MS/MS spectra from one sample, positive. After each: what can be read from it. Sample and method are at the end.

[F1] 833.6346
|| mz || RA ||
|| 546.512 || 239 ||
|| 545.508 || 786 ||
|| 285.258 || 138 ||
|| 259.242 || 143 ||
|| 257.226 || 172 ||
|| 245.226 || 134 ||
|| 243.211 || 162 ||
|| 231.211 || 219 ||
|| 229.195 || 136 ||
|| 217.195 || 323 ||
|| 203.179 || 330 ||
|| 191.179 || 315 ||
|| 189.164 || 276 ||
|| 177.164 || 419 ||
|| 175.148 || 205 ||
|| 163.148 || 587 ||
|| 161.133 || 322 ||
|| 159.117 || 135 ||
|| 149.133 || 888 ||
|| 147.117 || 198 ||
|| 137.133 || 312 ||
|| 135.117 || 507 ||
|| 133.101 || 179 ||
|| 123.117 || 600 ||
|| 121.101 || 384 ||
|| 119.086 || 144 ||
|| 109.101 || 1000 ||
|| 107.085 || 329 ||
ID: By mass alone: 163.148 C12H19+, 161.133 C12H17+, 159.117 C12H15+, 149.133 C11H17+, 147.117 C11H15+, 137.133 C10H17+, 135.117 C10H15+, 133.101 C10H13+, 123.117 C9H15+, 121.101 C9H13+, 119.086 C9H11+, 109.101 C8H13+, 107.085 C8H11+. Elutes at 342 s.

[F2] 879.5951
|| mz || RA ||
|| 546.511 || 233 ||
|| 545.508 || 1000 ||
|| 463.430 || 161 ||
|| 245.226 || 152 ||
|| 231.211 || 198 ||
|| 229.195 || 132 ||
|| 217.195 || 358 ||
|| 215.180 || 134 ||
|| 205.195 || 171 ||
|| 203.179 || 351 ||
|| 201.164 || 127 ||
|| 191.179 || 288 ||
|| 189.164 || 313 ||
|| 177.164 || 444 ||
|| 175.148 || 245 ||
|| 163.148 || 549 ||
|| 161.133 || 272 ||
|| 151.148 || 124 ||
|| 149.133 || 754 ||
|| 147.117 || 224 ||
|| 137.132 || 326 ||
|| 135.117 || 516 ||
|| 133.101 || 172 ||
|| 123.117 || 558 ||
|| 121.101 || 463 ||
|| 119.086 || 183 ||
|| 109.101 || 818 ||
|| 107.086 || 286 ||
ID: By mass alone: 163.148 C12H19+, 161.133 C12H17+, 151.148 C11H19+, 149.133 C11H17+, 147.117 C11H15+, 137.132 C10H17+, 135.117 C10H15+, 133.101 C10H13+, 123.117 C9H15+, 121.101 C9H13+, 119.086 C9H11+, 109.101 C8H13+, 107.086 C8H11+. Elutes at 373 s.

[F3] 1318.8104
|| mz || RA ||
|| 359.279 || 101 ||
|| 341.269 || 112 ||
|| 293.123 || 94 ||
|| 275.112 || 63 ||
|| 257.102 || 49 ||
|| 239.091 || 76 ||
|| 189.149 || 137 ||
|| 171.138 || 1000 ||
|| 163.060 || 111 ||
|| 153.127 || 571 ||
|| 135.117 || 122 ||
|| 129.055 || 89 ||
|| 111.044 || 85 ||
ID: Tentative composition C64H120NO26+. Elutes at 446 s.
Assigned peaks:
  m/z 359.279 C20H39O5+
  m/z 341.269 C20H37O4+
  m/z 293.123 C12H21O8+
  m/z 275.112 C12H19O7+
  m/z 257.102 C12H17O6+
  m/z 239.091 C12H15O5+
  m/z 189.149 C10H21O3+
  m/z 171.138 C10H19O2+
  m/z 163.060 C6H11O5+
  m/z 153.127 C10H17O+
  m/z 135.117 C10H15+
  m/z 129.055 C6H9O3+
  m/z 111.044 C6H7O2+

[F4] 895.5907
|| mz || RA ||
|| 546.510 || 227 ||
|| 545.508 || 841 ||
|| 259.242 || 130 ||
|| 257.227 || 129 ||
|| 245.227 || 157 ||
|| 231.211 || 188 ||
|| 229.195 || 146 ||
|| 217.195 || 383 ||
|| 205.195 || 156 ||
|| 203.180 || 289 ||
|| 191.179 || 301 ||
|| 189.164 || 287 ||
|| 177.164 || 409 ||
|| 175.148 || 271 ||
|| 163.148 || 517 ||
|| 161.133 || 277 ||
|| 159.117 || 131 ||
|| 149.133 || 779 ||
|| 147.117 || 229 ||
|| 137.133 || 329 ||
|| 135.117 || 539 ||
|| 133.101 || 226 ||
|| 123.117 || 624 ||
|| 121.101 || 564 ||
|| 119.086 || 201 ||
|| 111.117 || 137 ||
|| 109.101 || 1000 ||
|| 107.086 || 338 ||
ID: By mass alone: 163.148 C12H19+, 161.133 C12H17+, 159.117 C12H15+, 149.133 C11H17+, 147.117 C11H15+, 137.133 C10H17+, 135.117 C10H15+, 133.101 C10H13+, 123.117 C9H15+, 121.101 C9H13+, 119.086 C9H11+, 111.117 C8H15+, 109.101 C8H13+, 107.086 C8H11+. Elutes at 362 s.

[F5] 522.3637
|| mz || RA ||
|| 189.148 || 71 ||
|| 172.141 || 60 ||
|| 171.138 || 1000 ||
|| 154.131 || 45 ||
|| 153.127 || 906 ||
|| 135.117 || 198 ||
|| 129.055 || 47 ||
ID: Likely Rha-C10-C10, CCCCCCCC(CC(=O)O)OC(=O)CC(CCCCCCC)OC1OC(C)C(O)C(O)C1O or a close isomer (C26H48O9, [M+NH4]+). Class: Fatty Acyls. Elutes at 462 s.
Assigned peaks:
  m/z 189.148 C10H21O3+
  m/z 171.138 C10H19O2+
  m/z 153.127 C10H17O+
  m/z 135.117 C10H15+
  m/z 129.055 C6H9O3+
Possible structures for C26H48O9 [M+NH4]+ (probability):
  Rha-C10-C10, CCCCCCCC(CC(=O)O)OC(=O)CC(CCCCCCC)OC1OC(C)C(O)C(O)C1O (0.74)
  not listed (0.26)

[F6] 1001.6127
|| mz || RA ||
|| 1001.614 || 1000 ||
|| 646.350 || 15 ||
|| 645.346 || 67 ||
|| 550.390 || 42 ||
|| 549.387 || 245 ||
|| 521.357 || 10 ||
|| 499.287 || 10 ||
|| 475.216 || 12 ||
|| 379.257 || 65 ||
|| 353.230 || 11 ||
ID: Tentative composition C49H90N2NaO17+. Elutes at 477 s.

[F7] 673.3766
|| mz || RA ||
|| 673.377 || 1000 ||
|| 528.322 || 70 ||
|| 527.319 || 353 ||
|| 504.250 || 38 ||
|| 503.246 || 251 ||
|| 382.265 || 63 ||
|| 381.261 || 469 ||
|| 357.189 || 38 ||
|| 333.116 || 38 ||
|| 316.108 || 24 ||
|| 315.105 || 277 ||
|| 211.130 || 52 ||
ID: Tentatively Rha-Rha-C10-C10, CCCCCCCC(CC(=O)O)OC(=O)CC(CCCCCCC)OC1OC(C)C(O)C(O)C1OC1OC(C)C(O)C(O)C1O or a related isomer (C32H58O13, [M+Na]+). Class: Fatty Acyls. Elutes at 445 s.
Assigned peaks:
  m/z 673.377 C32H58NaO13+ (precursor)
  m/z 527.319 C26H48NaO9+ (loss of C6H10O4)
  m/z 503.246 C22H40NaO11+ (loss of C10H18O2)
  m/z 381.261 C20H38NaO5+
  m/z 357.189 C16H30NaO7+
  m/z 333.116 C12H22NaO9+
  m/z 315.105 C12H20NaO8+
  m/z 211.130 C10H20NaO3+
Possible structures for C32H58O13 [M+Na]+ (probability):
  Rha-Rha-C10-C10, CCCCCCCC(CC(=O)O)OC(=O)CC(CCCCCCC)OC1OC(C)C(O)C(O)C1OC1OC(C)C(O)C(O)C1O (0.67)
  CCCCCCCC(CC(=O)O)OC(=O)CC(CCCCCCC)OC1OC(C)C(O)C(OC2OC(C)C(O)C(O)C2O)C1O (0.06)
  CCCCCCCC(CC(=O)O)OC(=O)CC(CCCCCCC)OC1(OC2OC(C)C(O)C(O)C2O)COC(C)C(O)C1O (0.05)
  CCCCCC(C)C(CC(=O)O)OC(=O)CC(OC1OC(C)C(O)C(O)C1OC1OC(C)C(O)C(O)C1O)C(C)CCCCC (0.04)
  not listed (0.18)

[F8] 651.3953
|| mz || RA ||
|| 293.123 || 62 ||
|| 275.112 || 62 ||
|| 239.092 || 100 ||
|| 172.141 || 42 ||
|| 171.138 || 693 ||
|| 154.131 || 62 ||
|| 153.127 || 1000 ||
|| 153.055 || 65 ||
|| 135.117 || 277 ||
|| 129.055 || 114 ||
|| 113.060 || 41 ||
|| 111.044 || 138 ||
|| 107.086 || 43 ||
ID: Tentatively Rha-Rha-C10-C10, CCCCCCCC(CC(=O)O)OC(=O)CC(CCCCCCC)OC1OC(C)C(O)C(O)C1OC1OC(C)C(O)C(O)C1O or a related isomer (C32H58O13, [M+H]+). Class: Fatty Acyls. Elutes at 447 s.
Assigned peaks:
  m/z 293.123 C12H21O8+
  m/z 275.112 C12H19O7+
  m/z 239.092 C12H15O5+
  m/z 171.138 C10H19O2+
  m/z 153.127 C10H17O+
  m/z 153.055 C8H9O3+
  m/z 135.117 C10H15+
  m/z 129.055 C6H9O3+
  m/z 113.060 C6H9O2+
  m/z 111.044 C6H7O2+
  m/z 107.086 C8H11+
Possible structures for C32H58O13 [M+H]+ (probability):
  Rha-Rha-C10-C10, CCCCCCCC(CC(=O)O)OC(=O)CC(CCCCCCC)OC1OC(C)C(O)C(O)C1OC1OC(C)C(O)C(O)C1O (0.62)
  CCCCCCCC(CC(=O)O)OC(=O)CC(CCCCCCC)OC1OC(C)C(O)C(OC2OC(C)C(O)C(O)C2O)C1O (0.12)
  not listed (0.26)

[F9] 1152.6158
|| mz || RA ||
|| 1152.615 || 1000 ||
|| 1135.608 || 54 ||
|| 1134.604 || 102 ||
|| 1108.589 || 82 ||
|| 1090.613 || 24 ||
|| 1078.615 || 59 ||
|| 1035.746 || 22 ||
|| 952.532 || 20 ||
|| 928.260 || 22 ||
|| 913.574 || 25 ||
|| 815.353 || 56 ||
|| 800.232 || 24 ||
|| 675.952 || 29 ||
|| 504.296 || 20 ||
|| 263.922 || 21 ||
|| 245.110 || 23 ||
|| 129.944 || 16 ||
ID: Precursor loses H2O to 1134.604, C2H2O3 to 1078.615. Elutes at 384 s.

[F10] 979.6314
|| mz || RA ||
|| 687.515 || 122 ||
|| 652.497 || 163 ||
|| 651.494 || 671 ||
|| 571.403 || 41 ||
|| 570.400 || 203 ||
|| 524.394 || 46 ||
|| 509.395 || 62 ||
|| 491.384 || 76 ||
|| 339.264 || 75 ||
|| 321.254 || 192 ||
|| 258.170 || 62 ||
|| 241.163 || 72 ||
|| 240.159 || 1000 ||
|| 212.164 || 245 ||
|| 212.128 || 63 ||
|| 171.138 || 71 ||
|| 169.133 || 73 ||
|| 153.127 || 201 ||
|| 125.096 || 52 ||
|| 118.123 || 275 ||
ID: C49H91N2O17+; most likely C49H90N2O17 as [M+H]+. No structure assigned. Elutes at 476 s.
Assigned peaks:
  m/z 687.515 C37H71N2O9+
  m/z 651.494 C37H67N2O7+
  m/z 570.400 C31H56NO8+
  m/z 509.395 C29H53N2O5+
  m/z 491.384 C29H51N2O4+
  m/z 339.264 C19H35N2O3+
  m/z 321.254 C19H33N2O2+
  m/z 258.170 C13H24NO4+
  m/z 240.159 C13H22NO3+
  m/z 212.164 C12H22NO2+
  m/z 212.128 C11H18NO3+
  m/z 171.138 C10H19O2+
  m/z 169.133 C9H17N2O+
  m/z 153.127 C10H17O+
  m/z 125.096 C8H13O+
  m/z 118.123 C6H16NO+

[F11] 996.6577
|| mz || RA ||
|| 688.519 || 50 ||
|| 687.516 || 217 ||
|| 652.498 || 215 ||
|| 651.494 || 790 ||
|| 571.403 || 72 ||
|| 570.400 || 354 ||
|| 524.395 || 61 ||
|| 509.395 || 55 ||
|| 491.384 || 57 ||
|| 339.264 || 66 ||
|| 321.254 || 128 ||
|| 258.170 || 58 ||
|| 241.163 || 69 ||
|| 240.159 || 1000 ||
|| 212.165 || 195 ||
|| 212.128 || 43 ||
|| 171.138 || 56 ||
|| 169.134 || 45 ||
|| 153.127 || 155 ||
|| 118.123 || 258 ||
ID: Tentative composition C49H94N3O17+. Another ion of the same compound would help confirm this. Elutes at 477 s.
Assigned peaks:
  m/z 687.516 C37H71N2O9+
  m/z 651.494 C37H67N2O7+
  m/z 570.400 C31H56NO8+
  m/z 509.395 C29H53N2O5+
  m/z 491.384 C29H51N2O4+
  m/z 339.264 C19H35N2O3+
  m/z 321.254 C19H33N2O2+
  m/z 258.170 C13H24NO4+
  m/z 240.159 C13H22NO3+
  m/z 212.165 C12H22NO2+
  m/z 212.128 C11H18NO3+
  m/z 171.138 C10H19O2+
  m/z 169.134 C9H17N2O+
  m/z 153.127 C10H17O+
  m/z 118.123 C6H16NO+

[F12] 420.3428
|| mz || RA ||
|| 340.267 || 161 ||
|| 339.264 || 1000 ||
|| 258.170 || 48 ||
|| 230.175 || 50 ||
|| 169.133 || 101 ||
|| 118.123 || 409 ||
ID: Candidate ion formulas, none certain: C21H46N3O5+ (81% of fragment height). Under C21H46N3O5+: fragments: 339.264 C19H35N2O3+, 230.175 C12H24NO3+, 169.133 C9H17N2O+, 118.123 C6H16NO+. Elutes at 320 s.

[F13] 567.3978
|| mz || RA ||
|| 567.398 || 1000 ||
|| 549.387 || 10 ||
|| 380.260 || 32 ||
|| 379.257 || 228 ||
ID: Tentative composition C29H56N2NaO7+. Elutes at 464 s.
Assigned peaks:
  m/z 567.398 C29H56N2NaO7+ (precursor)
  m/z 549.387 C29H54N2NaO6+ (loss of H2O)
  m/z 379.257 C19H36N2NaO4+ (loss of C10H20O3)
Possible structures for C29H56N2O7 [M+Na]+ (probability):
  CC(C)CCCCC(O)CC(=O)OC(CCCCC(C)C)CC(=O)NC(CO)C(=O)NC(CO)CC(C)C (in silico) (0.14)
  not listed (0.86)

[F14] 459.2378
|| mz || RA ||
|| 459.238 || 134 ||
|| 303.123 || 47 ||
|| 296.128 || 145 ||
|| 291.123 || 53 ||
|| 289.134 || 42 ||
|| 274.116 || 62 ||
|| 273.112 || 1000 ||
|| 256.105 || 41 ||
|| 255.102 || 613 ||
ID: Tentative composition C26H35O7+. Elutes at 322 s.
Assigned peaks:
  m/z 459.238 C26H35O7+ (precursor)
  m/z 303.123 C17H19O5+ (loss of C9H16O2)
  m/z 291.123 C16H19O5+ (loss of C10H16O2)
  m/z 273.112 C16H17O4+ (loss of C10H18O3)
  m/z 255.102 C16H15O3+

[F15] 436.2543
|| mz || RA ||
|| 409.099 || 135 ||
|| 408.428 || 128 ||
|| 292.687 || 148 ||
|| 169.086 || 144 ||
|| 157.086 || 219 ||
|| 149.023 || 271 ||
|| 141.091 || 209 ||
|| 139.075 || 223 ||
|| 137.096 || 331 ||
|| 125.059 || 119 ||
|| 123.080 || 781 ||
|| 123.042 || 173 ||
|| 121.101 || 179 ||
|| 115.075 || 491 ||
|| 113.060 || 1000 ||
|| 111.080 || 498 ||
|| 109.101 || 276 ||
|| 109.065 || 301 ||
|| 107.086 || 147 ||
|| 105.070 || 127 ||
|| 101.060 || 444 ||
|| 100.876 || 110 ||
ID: C20H38NO9+; most likely C20H34O9 as [M+NH4]+. No structure assigned. Elutes at 394 s.
Assigned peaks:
  m/z 169.086 C9H13O3+
  m/z 157.086 C8H13O3+
  m/z 149.023 C8H5O3+
  m/z 141.091 C8H13O2+
  m/z 139.075 C8H11O2+
  m/z 137.096 C9H13O+
  m/z 125.059 C7H9O2+
  m/z 123.080 C8H11O+
  m/z 121.101 C9H13+
  m/z 115.075 C6H11O2+
  m/z 113.060 C6H9O2+
  m/z 111.080 C7H11O+
  m/z 109.101 C8H13+
  m/z 109.065 C7H9O+
  m/z 107.086 C8H11+
  m/z 105.070 C8H9+
  m/z 101.060 C5H9O2+

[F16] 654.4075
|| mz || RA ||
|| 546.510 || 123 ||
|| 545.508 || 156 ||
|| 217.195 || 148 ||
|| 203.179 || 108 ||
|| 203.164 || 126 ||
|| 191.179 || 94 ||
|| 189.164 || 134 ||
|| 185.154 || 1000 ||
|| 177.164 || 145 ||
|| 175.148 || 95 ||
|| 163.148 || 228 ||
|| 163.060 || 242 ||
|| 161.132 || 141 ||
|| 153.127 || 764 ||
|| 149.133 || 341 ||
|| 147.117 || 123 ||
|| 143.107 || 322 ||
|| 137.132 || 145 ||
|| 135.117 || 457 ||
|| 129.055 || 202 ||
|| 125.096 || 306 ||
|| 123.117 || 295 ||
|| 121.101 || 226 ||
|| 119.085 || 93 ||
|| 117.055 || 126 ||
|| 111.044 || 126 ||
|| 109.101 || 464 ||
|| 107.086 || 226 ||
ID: C31H60NO13+; most likely C31H56O13 as [M+NH4]+. No structure assigned. This scan alone may not settle the call. Elutes at 436 s.
Assigned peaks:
  m/z 217.195 C16H25+
  m/z 203.179 C15H23+
  m/z 203.164 C11H23O3+
  m/z 191.179 C14H23+
  m/z 189.164 C14H21+
  m/z 185.154 C11H21O2+
  m/z 177.164 C13H21+
  m/z 175.148 C13H19+
  m/z 163.148 C12H19+
  m/z 163.060 C6H11O5+
  m/z 161.132 C12H17+
  m/z 153.127 C10H17O+
  m/z 149.133 C11H17+
  m/z 147.117 C11H15+
  m/z 143.107 C8H15O2+
  m/z 137.132 C10H17+
  m/z 135.117 C10H15+
  m/z 129.055 C6H9O3+
  m/z 125.096 C8H13O+
  m/z 123.117 C9H15+
  m/z 121.101 C9H13+
  m/z 119.085 C9H11+
  m/z 117.055 C5H9O3+
  m/z 111.044 C6H7O2+
  m/z 109.101 C8H13+
  m/z 107.086 C8H11+

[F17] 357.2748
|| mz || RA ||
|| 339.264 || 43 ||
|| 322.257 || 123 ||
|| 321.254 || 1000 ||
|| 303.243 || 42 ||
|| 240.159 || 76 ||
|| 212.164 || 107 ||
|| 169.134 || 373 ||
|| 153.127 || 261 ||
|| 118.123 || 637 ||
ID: Tentatively CCCCCCCC=CC(=O)NC(CO)C(=O)NC(CO)CC(C)C (C19H36N2O4, [M+H]+). Class: Carboxylic acids and derivatives. Elutes at 371 s.
Assigned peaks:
  m/z 339.264 C19H35N2O3+ (loss of H2O)
  m/z 321.254 C19H33N2O2+ (loss of 2 H2O)
  m/z 303.243 C19H31N2O+ (loss of 3 H2O)
  m/z 240.159 C13H22NO3+ (loss of C6H15NO)
  m/z 212.164 C12H22NO2+ (loss of C7H15NO2)
  m/z 169.134 C9H17N2O+ (loss of C10H20O3)
  m/z 153.127 C10H17O+
  m/z 118.123 C6H16NO+
Possible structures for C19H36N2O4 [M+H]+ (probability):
  CCCCCCCC=CC(=O)NC(CO)C(=O)NC(CO)CC(C)C (0.63)
  not listed (0.37)

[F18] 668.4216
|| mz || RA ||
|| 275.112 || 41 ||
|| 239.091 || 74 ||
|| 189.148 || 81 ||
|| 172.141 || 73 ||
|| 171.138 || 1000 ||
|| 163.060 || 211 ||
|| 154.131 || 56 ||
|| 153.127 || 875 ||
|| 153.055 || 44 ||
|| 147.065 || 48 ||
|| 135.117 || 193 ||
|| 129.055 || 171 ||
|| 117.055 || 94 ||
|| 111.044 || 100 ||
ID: Tentatively Rha-Rha-C10-C10, CCCCCCCC(CC(=O)O)OC(=O)CC(CCCCCCC)OC1OC(C)C(O)C(O)C1OC1OC(C)C(O)C(O)C1O or a related isomer (C32H58O13, [M+NH4]+). Elutes at 445 s.
Assigned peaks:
  m/z 275.112 C12H19O7+
  m/z 239.091 C12H15O5+
  m/z 189.148 C10H21O3+
  m/z 171.138 C10H19O2+
  m/z 163.060 C6H11O5+
  m/z 153.127 C10H17O+
  m/z 153.055 C8H9O3+
  m/z 147.065 C6H11O4+
  m/z 135.117 C10H15+
  m/z 129.055 C6H9O3+
  m/z 117.055 C5H9O3+
  m/z 111.044 C6H7O2+
Possible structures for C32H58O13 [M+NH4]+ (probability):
  Rha-Rha-C10-C10, CCCCCCCC(CC(=O)O)OC(=O)CC(CCCCCCC)OC1OC(C)C(O)C(O)C1OC1OC(C)C(O)C(O)C1O (0.35)
  CCCCCCCC(CC(=O)O)OC(=O)CC(CCCCCCC)OC1OC(C)C(O)C(OC2OC(C)C(O)C(O)C2O)C1O (0.09)
  not listed (0.56)

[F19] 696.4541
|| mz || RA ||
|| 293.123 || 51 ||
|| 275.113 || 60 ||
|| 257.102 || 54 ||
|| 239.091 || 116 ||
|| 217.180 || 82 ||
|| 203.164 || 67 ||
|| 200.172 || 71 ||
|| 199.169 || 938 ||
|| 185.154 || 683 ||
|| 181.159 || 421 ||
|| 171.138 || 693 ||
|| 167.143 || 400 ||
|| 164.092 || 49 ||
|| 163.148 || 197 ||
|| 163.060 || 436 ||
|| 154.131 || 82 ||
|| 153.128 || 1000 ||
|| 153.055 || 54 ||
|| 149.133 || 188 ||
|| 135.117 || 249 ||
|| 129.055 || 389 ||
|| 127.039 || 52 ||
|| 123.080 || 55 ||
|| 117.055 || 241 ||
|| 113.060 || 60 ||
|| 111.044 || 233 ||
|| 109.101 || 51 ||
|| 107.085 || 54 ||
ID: Tentatively CCCCCCCCCC(CC(=O)OC(CCCCCCC)CC(=O)O)OC1OC(C)C(O)C(O)C1OC1OC(C)C(O)C(O)C1O or a related isomer (C34H62O13, [M+NH4]+). Elutes at 469 s.
Assigned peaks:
  m/z 293.123 C12H21O8+
  m/z 275.113 C12H19O7+
  m/z 257.102 C12H17O6+
  m/z 239.091 C12H15O5+
  m/z 217.180 C12H25O3+
  m/z 203.164 C11H23O3+
  m/z 199.169 C12H23O2+
  m/z 185.154 C11H21O2+
  m/z 181.159 C12H21O+
  m/z 171.138 C10H19O2+
  m/z 167.143 C11H19O+
  m/z 164.092 C6H14NO4+
  m/z 163.148 C12H19+
  m/z 163.060 C6H11O5+
  m/z 153.128 C10H17O+
  m/z 153.055 C8H9O3+
  m/z 149.133 C11H17+
  m/z 135.117 C10H15+
  m/z 129.055 C6H9O3+
  m/z 127.039 C6H7O3+
  m/z 123.080 C8H11O+
  m/z 117.055 C5H9O3+
  m/z 113.060 C6H9O2+
  m/z 111.044 C6H7O2+
  m/z 109.101 C8H13+
  m/z 107.085 C8H11+

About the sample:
Species: Pseudomonas sp. GM50
Instrument: Q Exactive
Strain: Pseudomonas sp. GM50
Extract: methanol-water (1:1)
Material: culture supernatant
Medium: R2A
Method: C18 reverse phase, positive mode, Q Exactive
Project: Populus trees 153 microbial isolates
Repository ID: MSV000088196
